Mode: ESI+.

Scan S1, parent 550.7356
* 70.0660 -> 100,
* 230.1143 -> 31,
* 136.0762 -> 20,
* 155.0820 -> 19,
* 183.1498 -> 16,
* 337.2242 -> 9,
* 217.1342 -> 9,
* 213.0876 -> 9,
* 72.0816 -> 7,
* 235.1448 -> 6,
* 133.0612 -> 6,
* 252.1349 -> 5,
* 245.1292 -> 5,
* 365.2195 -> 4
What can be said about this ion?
Low-mass fragments fit 155.0820 C7H11N2O2+, 136.0762 C8H10NO+. Commonly read as 136.0762 (tyrosine immonium), though other structures fit. No confident formula. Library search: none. It comes off at 608 s.

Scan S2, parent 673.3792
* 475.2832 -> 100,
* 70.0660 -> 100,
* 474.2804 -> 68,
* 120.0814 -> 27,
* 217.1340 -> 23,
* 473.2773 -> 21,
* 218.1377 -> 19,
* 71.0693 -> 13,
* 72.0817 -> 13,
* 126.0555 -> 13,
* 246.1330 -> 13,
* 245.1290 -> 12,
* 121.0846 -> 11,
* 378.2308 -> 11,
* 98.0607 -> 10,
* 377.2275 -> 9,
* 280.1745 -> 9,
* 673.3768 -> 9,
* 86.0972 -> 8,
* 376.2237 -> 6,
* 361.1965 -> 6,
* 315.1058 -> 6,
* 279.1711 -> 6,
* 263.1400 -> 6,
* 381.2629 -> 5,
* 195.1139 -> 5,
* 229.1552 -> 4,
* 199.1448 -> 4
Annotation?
Low-mass fragments fit 126.0555 C6H8NO2+, 120.0814 C8H10N+, 98.0607 C5H8NO+, 86.0972 C5H12N+. Commonly read as 120.0814 (phenylalanine immonium), though other structures fit. No confident formula. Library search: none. It comes off at 631 s.

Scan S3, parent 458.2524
* 430.2574 -> 100 <C21H32N7O3+>,
* 70.0660 -> 94 <C4H8N+>,
* 458.2524 -> 91 <precursor>,
* 169.1089 -> 22 <C7H13N4O+>,
* 197.1041 -> 17 <C8H13N4O2+>,
* 112.0875 -> 17 <C5H10N3+>,
* 86.0972 -> 16 <C5H12N+>,
* 413.2314 -> 16 <C21H29N6O3+>,
* 72.0817 -> 15 <C4H10N+>,
* 229.1552 -> 14 <C11H21N2O3+>,
* 157.1086 -> 13 <C6H13N4O+>,
* 217.1337 -> 9 <C13H17N2O+>,
* 155.0818 -> 8 <C7H11N2O2+>,
* 311.1840 -> 8 <C13H23N6O3+>,
* 120.0813 -> 8 <C8H10N+>,
* 154.0980 -> 7 <C7H12N3O+>,
* 116.0711 -> 6 <C5H10NO2+>,
* 127.0872 -> 5 <C6H11N2O+>,
* 136.0761 -> 5 <C8H10NO+>
Best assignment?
Tentative composition C22H32N7O4+. Class: Carboxylic acids and derivatives. (p = 0.80). It comes off at 588 s.
Ranked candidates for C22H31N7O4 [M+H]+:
- N=C(N)NCCCC1NC(=O)CNC(=O)C2CCCN2C(=O)C(Cc2ccccc2)NC1=O (in silico), p=0.08
- N=C(N)NCCCC1NC(=O)C(Cc2ccccc2)NC(=O)C2CCCN2C(=O)CNC1=O (in silico), p=0.04
- none of these, p=0.88

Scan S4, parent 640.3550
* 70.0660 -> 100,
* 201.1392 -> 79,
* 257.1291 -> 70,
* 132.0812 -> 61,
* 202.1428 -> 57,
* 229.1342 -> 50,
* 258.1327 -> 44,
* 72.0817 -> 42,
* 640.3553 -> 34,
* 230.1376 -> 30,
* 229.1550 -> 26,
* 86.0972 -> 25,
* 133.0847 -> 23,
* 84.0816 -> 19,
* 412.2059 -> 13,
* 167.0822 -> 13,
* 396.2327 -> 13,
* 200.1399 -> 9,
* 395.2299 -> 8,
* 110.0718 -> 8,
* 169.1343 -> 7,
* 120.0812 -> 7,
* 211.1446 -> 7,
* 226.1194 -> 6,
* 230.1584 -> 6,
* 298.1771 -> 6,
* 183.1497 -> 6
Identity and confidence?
Likely formula C33H46N6O7 ([M+H]+, ion C33H47N6O7+). The selected precursor is its M+1 isotope peak. (p = 0.74). It comes off at 637 s.

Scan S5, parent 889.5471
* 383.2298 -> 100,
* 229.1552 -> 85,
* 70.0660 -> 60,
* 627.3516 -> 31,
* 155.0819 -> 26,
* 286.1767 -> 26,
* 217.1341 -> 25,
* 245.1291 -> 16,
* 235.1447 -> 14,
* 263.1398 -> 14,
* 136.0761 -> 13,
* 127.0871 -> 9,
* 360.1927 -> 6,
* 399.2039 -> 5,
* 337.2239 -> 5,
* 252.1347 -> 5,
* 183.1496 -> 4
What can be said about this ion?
Low-mass fragments fit 155.0819 C7H11N2O2+, 136.0761 C8H10NO+, 127.0871 C6H11N2O+. No confident formula. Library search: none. It comes off at 638 s.

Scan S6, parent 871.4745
* 70.0660 -> 100 <C4H8N+>,
* 183.1498 -> 57 <C10H19N2O+>,
* 337.2241 -> 55,
* 155.0819 -> 53 <C7H11N2O2+>,
* 365.2191 -> 38,
* 217.1341 -> 36 <C13H17N2O+>,
* 245.1290 -> 21 <C14H17N2O2+>,
* 252.1349 -> 21 <C12H18N3O3+>,
* 136.0761 -> 18 <C8H10NO+>,
* 263.1396 -> 15 <C14H19N2O3+>,
* 235.1446 -> 15 <C13H19N2O2+>,
* 609.3411 -> 15 <C32H45N6O6+>,
* 240.1712 -> 11 <C12H22N3O2+>,
* 871.4736 -> 10 <precursor>,
* 120.0814 -> 8 <C8H10N+>,
* 464.2883 -> 7,
* 627.3516 -> 7 <C32H47N6O7+>,
* 72.0816 -> 7 <C4H10N+>,
* 211.1447 -> 6 <C11H19N2O2+>,
* 399.2035 -> 6,
* 127.0871 -> 6 <C6H11N2O+>,
* 215.1396 -> 6 <C10H19N2O3+>,
* 360.1927 -> 6 <C19H26N3O4+>,
* 581.3459 -> 6,
* 86.0972 -> 5 <C5H12N+>,
* 115.0872 -> 5 <C5H11N2O+>,
* 344.1812 -> 4,
* 269.1614 -> 4
Identity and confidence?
Tentative composition C46H63N8O9+. Another ion of the same compound would help confirm this. (p = 0.88). It comes off at 611 s.

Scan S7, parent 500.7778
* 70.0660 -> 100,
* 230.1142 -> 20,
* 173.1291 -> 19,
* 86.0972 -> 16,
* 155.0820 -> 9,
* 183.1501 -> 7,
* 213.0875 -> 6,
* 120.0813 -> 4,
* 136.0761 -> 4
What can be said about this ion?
Low-mass fragments fit 173.1291 C8H17N2O2+, 155.0820 C7H11N2O2+, 86.0972 C5H12N+. Commonly read as 86.0972 (leucine or isoleucine immonium), though other structures fit. No confident formula. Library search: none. It comes off at 603 s.

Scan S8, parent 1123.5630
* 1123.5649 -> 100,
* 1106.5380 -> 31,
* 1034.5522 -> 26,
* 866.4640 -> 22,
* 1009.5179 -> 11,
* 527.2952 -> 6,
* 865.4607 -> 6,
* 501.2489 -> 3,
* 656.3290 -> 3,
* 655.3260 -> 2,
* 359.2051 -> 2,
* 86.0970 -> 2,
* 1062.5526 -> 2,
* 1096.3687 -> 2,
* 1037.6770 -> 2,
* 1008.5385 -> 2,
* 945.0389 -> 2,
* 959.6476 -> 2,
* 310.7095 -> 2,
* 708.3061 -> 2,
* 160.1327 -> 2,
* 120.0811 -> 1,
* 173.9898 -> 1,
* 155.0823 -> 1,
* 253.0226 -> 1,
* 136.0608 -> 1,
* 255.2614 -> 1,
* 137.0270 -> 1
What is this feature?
Losses from the precursor: NH3 to 1106.5380. Low-mass fragments fit 86.0970 C5H12N+. No confident formula. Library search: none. It comes off at 609 s.

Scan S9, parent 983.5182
* 70.0660 -> 100 <C4H8N+>,
* 226.1192 -> 53 <C10H16N3O3+>,
* 344.1825 -> 41,
* 360.1926 -> 39,
* 588.3035 -> 31,
* 227.1032 -> 30,
* 813.4166 -> 28,
* 263.1401 -> 23 <C14H19N2O3+>,
* 115.0871 -> 21 <C5H11N2O+>,
* 197.1291 -> 20 <C10H17N2O2+>,
* 199.1081 -> 18 <C9H15N2O3+>,
* 217.1342 -> 17 <C13H17N2O+>,
* 983.5150 -> 15 <precursor>,
* 640.3489 -> 15,
* 169.1342 -> 13 <C9H17N2O+>,
* 470.2419 -> 12,
* 296.1977 -> 11 <C15H26N3O3+>,
* 624.3752 -> 10,
* 198.1246 -> 9 <C9H16N3O2+>,
* 245.1294 -> 8 <C14H17N2O2+>,
* 229.1192 -> 8 <C10H17N2O4+>,
* 606.3637 -> 8,
* 395.2661 -> 5
Which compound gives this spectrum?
Tentative composition C45H72N10NaO13+. Another ion of the same compound would help confirm this. (p = 0.62). It comes off at 626 s.

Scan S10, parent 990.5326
* 484.2776 -> 100,
* 70.0660 -> 97 <C4H8N+>,
* 183.1498 -> 60 <C10H19N2O+>,
* 155.0818 -> 55 <C7H11N2O2+>,
* 337.2245 -> 47 <C17H29N4O3+>,
* 217.1342 -> 42 <C13H17N2O+>,
* 229.1552 -> 33 <C11H21N2O3+>,
* 365.2193 -> 32,
* 728.3993 -> 31,
* 383.2300 -> 23,
* 245.1292 -> 21 <C14H17N2O2+>,
* 211.1446 -> 20 <C11H19N2O2+>,
* 136.0761 -> 19 <C8H10NO+>,
* 990.5375 -> 18 <precursor>,
* 330.2037 -> 17 <C15H28N3O5+>,
* 252.1347 -> 16 <C12H18N3O3+>,
* 235.1447 -> 14 <C13H19N2O2+>,
* 263.1399 -> 14 <C14H19N2O3+>,
* 268.1663 -> 12 <C13H22N3O3+>,
* 127.0871 -> 10 <C6H11N2O+>,
* 387.2261 -> 9,
* 440.2507 -> 9,
* 240.1713 -> 9 <C12H22N3O2+>,
* 86.0971 -> 9 <C5H12N+>,
* 120.0813 -> 8 <C8H10N+>,
* 399.2042 -> 8 <C21H27N4O4+>,
* 627.3529 -> 5,
* 212.1040 -> 5 <C9H14N3O3+>
What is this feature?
Likely formula C50H71N9O12 ([M+H]+, ion C50H72N9O12+). (p = 0.78). It comes off at 621 s.

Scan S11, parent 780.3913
* 780.3920 -> 100 <precursor>,
* 681.3239 -> 51 <C32H46N6NaO9+>,
* 70.0660 -> 48 <C4H8N+>,
* 409.2216 -> 39,
* 552.2815 -> 25,
* 455.2274 -> 6,
* 226.1195 -> 6 <C10H16N3O3+>,
* 72.0816 -> 6 <C4H10N+>,
* 86.0971 -> 5 <C5H12N+>,
* 120.0813 -> 5 <C8H10N+>,
* 635.3215 -> 5,
* 129.1028 -> 4 <C6H13N2O+>,
* 136.0763 -> 4 <C8H10NO+>,
* 437.2177 -> 4,
* 115.0871 -> 3 <C5H11N2O+>,
* 183.1497 -> 3 <C10H19N2O+>,
* 181.0977 -> 3 <C9H13N2O2+>,
* 84.0454 -> 3 <C4H6NO+>,
* 199.1087 -> 3 <C9H15N2O3+>,
* 718.0363 -> 3,
* 331.1620 -> 3,
* 532.0543 -> 3,
* 553.4810 -> 3,
* 583.3190 -> 3,
* 501.9286 -> 3,
* 110.0715 -> 3 <C5H8N3+>,
* 193.0766 -> 3 <C13H9N2+>,
* 169.8426 -> 3
What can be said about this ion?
Likely formula C37H55N7O10 ([M+Na]+, ion C37H55N7NaO10+). (p = 0.85). It comes off at 588 s.

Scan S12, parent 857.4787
* 341.1828 -> 100,
* 70.0660 -> 96 <C4H8N+>,
* 344.1824 -> 67 <C15H26N3O6+>,
* 244.1297 -> 61 <C10H18N3O4+>,
* 227.1032 -> 42 <C10H15N2O4+>,
* 588.3046 -> 30 <C29H42N5O8+>,
* 217.1341 -> 27 <C13H17N2O+>,
* 72.0816 -> 22 <C4H10N+>,
* 199.1082 -> 22 <C9H15N2O3+>,
* 120.0813 -> 20 <C8H10N+>,
* 245.1297 -> 16 <C14H17N2O2+>,
* 147.0768 -> 15 <C5H11N2O3+>,
* 110.0717 -> 14 <C5H8N3+>,
* 229.1189 -> 13 <C10H17N2O4+>,
* 514.3046 -> 9,
* 342.1857 -> 9,
* 266.1252 -> 9,
* 169.0977 -> 8 <C8H13N2O2+>,
* 199.1447 -> 8 <C10H19N2O2+>,
* 659.3399 -> 8 <C27H47N8O11+>,
* 171.1498 -> 7 <C9H19N2O+>,
* 296.1613 -> 7 <C14H22N3O4+>,
* 363.1779 -> 7,
* 126.0555 -> 7 <C6H8NO2+>,
* 155.0931 -> 6 <C6H11N4O+>,
* 130.0504 -> 6 <C5H8NO3+>,
* 488.2522 -> 5,
* 316.1663 -> 5 <C17H22N3O3+>
Best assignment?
Likely formula C42H64N8O11 ([M+H]+, ion C42H65N8O11+). Class: Carboxylic acids and derivatives. This scan alone may not settle the call. (p = 0.85). It comes off at 601 s.
Ranked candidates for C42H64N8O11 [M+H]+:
- CC(NC(=O)C(NC(=O)C(N)C(C)C)C(C)C)C(=O)N1CCCC1C(=O)NC(Cc1ccccc1)C(=O)N1CCCC1C(=O)NC(CCC(=O)O)C(=O)NC(C(=O)O)C(C)C (in silico), p=0.10
- none of these, p=0.90

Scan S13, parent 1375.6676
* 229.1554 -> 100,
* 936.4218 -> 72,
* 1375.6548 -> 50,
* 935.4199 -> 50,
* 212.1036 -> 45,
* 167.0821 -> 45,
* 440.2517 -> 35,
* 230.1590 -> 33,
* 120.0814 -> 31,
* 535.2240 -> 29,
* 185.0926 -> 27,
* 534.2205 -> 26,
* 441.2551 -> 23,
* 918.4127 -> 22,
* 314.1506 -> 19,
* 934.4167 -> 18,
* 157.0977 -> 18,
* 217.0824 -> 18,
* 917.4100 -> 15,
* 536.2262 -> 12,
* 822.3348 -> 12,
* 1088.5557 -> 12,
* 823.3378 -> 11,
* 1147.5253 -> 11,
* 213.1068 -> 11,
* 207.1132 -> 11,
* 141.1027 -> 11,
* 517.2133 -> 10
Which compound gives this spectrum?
Low-mass fragments fit 167.0821 C8H11N2O2+, 157.0977 C7H13N2O2+, 141.1027 C7H13N2O+, 120.0814 C8H10N+. Commonly read as 120.0814 (phenylalanine immonium), though other structures fit. No confident formula. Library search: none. It comes off at 648 s.

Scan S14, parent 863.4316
* 227.1033 -> 100 <C10H15N2O4+>,
* 70.0660 -> 91 <C4H8N+>,
* 326.1718 -> 52 <C15H24N3O5+>,
* 863.4311 -> 44 <precursor>,
* 548.2729 -> 42 <C26H38N5O8+>,
* 120.0814 -> 39 <C8H10N+>,
* 141.1026 -> 38 <C7H13N2O+>,
* 169.0977 -> 36 <C8H13N2O2+>,
* 199.1083 -> 33 <C9H15N2O3+>,
* 641.3322 -> 18 <C32H45N6O8+>,
* 217.1342 -> 16 <C13H17N2O+>,
* 245.1293 -> 16 <C14H17N2O2+>,
* 316.1663 -> 14 <C17H22N3O3+>,
* 473.2402 -> 12,
* 374.1723 -> 11 <C19H24N3O5+>,
* 223.1082 -> 10 <C11H15N2O3+>,
* 613.3336 -> 8,
* 695.3413 -> 7 <C35H47N6O9+>,
* 219.1497 -> 7 <C13H19N2O+>,
* 445.2453 -> 7,
* 397.2090 -> 7,
* 298.1768 -> 7 <C14H24N3O4+>,
* 298.1564 -> 7 <C17H20N3O2+>,
* 247.1448 -> 7 <C14H19N2O2+>,
* 322.1770 -> 6 <C16H24N3O4+>,
* 72.0816 -> 6 <C4H10N+>,
* 542.2637 -> 5 <C27H36N5O7+>,
* 201.1244 -> 5 <C9H17N2O3+>
Annotation?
Likely formula C43H58N8O11 ([M+H]+, ion C43H59N8O11+). (p = 0.88). It comes off at 631 s.

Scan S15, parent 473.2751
* 70.0660 -> 100 <C4H8N+>,
* 473.2770 -> 65 <precursor>,
* 263.1511 -> 51 <C13H19N4O2+>,
* 120.0813 -> 33 <C8H10N+>,
* 217.1341 -> 32 <C13H17N2O+>,
* 235.1559 -> 24 <C12H19N4O+>,
* 245.1292 -> 24 <C14H17N2O2+>,
* 122.0719 -> 20 <C6H8N3+>,
* 376.2241 -> 17 <C20H30N3O4+>,
* 279.1709 -> 15 <C15H23N2O3+>,
* 183.1499 -> 14 <C10H19N2O+>,
* 126.0555 -> 13 <C6H8NO2+>,
* 98.0607 -> 10 <C5H8NO+>,
* 95.0611 -> 8 <C5H7N2+>,
* 86.0972 -> 8 <C5H12N+>,
* 360.1892 -> 8,
* 150.0666 -> 7 <C7H8N3O+>,
* 445.2932 -> 6,
* 229.1553 -> 5 <C11H21N2O3+>,
* 72.0816 -> 5 <C4H10N+>,
* 342.1825 -> 5 <C19H24N3O3+>,
* 195.1131 -> 4 <C10H15N2O2+>,
* 136.0761 -> 4 <C8H10NO+>
What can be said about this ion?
Likely formula C25H36N4O5 ([M+H]+, ion C25H37N4O5+). Class: Polypeptides. (p = 0.90). It comes off at 621 s.
Ranked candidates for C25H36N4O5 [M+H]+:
- CCC(C)C(NC(=O)C1CCCN1C(=O)C(Cc1ccccc1)NC(=O)C1CCCN1)C(=O)O (in silico), p=0.10
- CC(C)CC(NC(=O)C1CCCN1C(=O)C(Cc1ccccc1)NC(=O)C1CCCN1)C(=O)O (in silico), p=0.03
- none of these, p=0.87

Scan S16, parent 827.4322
* 827.4315 -> 100 <precursor>,
* 70.0660 -> 98 <C4H8N+>,
* 120.0813 -> 97 <C8H10N+>,
* 245.1290 -> 75 <C14H17N2O2+>,
* 217.1341 -> 67 <C13H17N2O+>,
* 342.1821 -> 47 <C19H24N3O3+>,
* 583.3255 -> 42,
* 455.2662 -> 32,
* 126.0555 -> 28 <C6H8NO2+>,
* 98.0607 -> 26 <C5H8NO+>,
* 195.1134 -> 25 <C10H15N2O2+>,
* 427.2713 -> 23,
* 358.2133 -> 22 <C20H28N3O3+>,
* 245.1142 -> 19 <C10H17N2O5+>,
* 167.1183 -> 17 <C9H15N2O+>,
* 472.2927 -> 14,
* 209.0926 -> 13 <C10H13N2O3+>,
* 86.0971 -> 13 <C5H12N+>,
* 233.1655 -> 13 <C14H21N2O+>,
* 101.0716 -> 12 <C4H9N2O+>,
* 355.1617 -> 10,
* 148.0608 -> 10 <C5H10NO4+>,
* 486.2728 -> 9,
* 181.0973 -> 8 <C9H13N2O2+>,
* 208.1086 -> 7 <C10H14N3O2+>,
* 84.0451 -> 6 <C4H6NO+>,
* 330.2181 -> 6 <C19H28N3O2+>,
* 375.2409 -> 6 <C20H31N4O3+>
Which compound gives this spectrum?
Likely formula C40H58N8O11 ([M+H]+, ion C40H59N8O11+). (p = 0.89). It comes off at 586 s.

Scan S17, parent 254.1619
* 254.1619 -> 100 <precursor>,
* 195.1135 -> 59 <C10H15N2O2+>,
* 194.1295 -> 11 <C10H16N3O+>,
* 237.1353 -> 4 <C11H17N4O2+>,
* 167.1185 -> 3 <C9H15N2O+>
What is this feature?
[M+H]+ of C11H19N5O2; a weak lead is Verpacamide A, NC(N)=NCCCC1NC(=O)C2CCCN2C1=O or something close to it. Class: Carboxylic acids and derivatives. (p = 0.60). It comes off at 597 s.
Ranked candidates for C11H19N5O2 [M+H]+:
- Verpacamide A, NC(N)=NCCCC1NC(=O)C2CCCN2C1=O, p=0.60
- none of these, p=0.40

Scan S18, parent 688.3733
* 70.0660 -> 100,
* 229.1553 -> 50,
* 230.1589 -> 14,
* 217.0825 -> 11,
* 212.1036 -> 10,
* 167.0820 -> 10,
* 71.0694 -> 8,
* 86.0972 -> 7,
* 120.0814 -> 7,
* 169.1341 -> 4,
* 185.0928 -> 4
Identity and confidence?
Low-mass fragments fit 167.0820 C8H11N2O2+, 120.0814 C8H10N+, 86.0972 C5H12N+. No confident formula. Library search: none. It comes off at 651 s.

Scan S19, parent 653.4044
* 70.0660 -> 100 <C4H8N+>,
* 226.1191 -> 38 <C10H16N3O3+>,
* 340.1624 -> 28 <C14H22N5O5+>,
* 120.0814 -> 22 <C8H10N+>,
* 86.0972 -> 18 <C5H12N+>,
* 115.0872 -> 17 <C5H11N2O+>,
* 455.2666 -> 14 <C25H35N4O4+>,
* 245.1292 -> 13 <C14H17N2O2+>,
* 244.1300 -> 13 <C10H18N3O4+>,
* 554.3361 -> 13 <C30H44N5O5+>,
* 453.2466 -> 10 <C20H33N6O6+>,
* 342.1817 -> 10 <C19H24N3O3+>,
* 198.1245 -> 9 <C9H16N3O2+>,
* 72.0817 -> 9 <C4H10N+>,
* 653.4074 -> 9 <precursor>,
* 217.1343 -> 8 <C13H17N2O+>,
* 195.1131 -> 8 <C10H15N2O2+>,
* 84.0452 -> 6 <C4H6NO+>,
* 101.0717 -> 6 <C4H9N2O+>,
* 183.1500 -> 5 <C10H19N2O+>,
* 229.1555 -> 5 <C11H21N2O3+>,
* 522.2689 -> 5,
* 427.2709 -> 5 <C24H35N4O3+>,
* 358.2145 -> 5 <C20H28N3O3+>,
* 635.3515 -> 5,
* 425.2517 -> 5 <C19H33N6O5+>,
* 169.1342 -> 4 <C9H17N2O+>,
* 295.1408 -> 4 <C13H19N4O4+>
Best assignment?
Tentative composition C35H53N6O6+. Another ion of the same compound would help confirm this. (p = 0.66). It comes off at 591 s.

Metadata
Organism or sample type: Pseudomonas frederiksbergensis
Instrument: Q Exactive
Preparation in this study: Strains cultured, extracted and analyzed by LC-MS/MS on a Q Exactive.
Strain: OS210
Title: Tiny Earth JGI strains Batch 1
MassIVE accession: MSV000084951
